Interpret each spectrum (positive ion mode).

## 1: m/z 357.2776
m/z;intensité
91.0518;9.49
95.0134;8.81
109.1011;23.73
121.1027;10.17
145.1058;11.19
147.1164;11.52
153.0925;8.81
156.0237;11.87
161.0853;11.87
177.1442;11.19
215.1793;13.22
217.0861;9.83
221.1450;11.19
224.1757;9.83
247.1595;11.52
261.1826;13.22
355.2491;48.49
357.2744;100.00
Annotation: Small ions: 147.1164 C11H15+, 109.1011 C8H13+, 95.0134 C5H3O2+. RT = 614 s

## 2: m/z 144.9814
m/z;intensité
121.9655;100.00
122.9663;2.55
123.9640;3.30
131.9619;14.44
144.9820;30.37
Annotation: Likely inorganic or metal-containing ion. Estimated probability 0.80. RT = 612 s

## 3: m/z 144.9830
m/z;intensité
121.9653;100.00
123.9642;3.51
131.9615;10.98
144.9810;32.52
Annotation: Tentative composition C5H2N2NaS+. This scan alone may not settle the call. Some main peaks are unassigned, so the spectrum may be mixed. RT = 609 s

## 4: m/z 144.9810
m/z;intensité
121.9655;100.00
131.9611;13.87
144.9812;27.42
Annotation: Likely inorganic or metal-containing ion. Estimated probability 0.80. RT = 617 s

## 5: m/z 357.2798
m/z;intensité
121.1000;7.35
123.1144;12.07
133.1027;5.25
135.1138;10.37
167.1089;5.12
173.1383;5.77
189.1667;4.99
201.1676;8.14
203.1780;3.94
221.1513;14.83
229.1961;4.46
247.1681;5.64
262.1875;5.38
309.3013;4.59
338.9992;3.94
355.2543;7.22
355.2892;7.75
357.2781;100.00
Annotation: Tentative composition C24H37O2+. RT = 616 s

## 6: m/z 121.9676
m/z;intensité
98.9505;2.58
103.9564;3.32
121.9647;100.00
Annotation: Likely inorganic or metal-containing ion. This scan alone may not settle the call. Estimated probability 0.72. RT = 611 s

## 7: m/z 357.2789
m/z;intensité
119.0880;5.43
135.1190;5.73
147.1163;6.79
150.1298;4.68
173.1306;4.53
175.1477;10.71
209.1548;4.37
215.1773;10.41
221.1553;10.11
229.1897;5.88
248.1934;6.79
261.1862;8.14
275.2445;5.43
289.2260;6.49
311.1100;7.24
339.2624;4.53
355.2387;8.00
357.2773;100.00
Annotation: The ion is C24H37O2+. RT = 615 s

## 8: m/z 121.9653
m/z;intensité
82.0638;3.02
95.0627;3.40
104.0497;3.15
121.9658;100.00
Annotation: Likely inorganic or metal-containing ion. This scan alone may not settle the call. Estimated probability 0.51. RT = 613 s

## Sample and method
Species: Homo sapiens
Acquired on: maXis impact HD
Study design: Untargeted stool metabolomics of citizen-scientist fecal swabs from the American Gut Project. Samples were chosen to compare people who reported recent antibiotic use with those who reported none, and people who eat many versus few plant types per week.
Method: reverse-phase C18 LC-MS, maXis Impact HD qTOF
Extract: 90% ethanol-water
Material: stool (fecal swab)
Title: American Gut Phase 1 - Metabolomics
Tags: human, stool, fecal, metabolome
MassIVE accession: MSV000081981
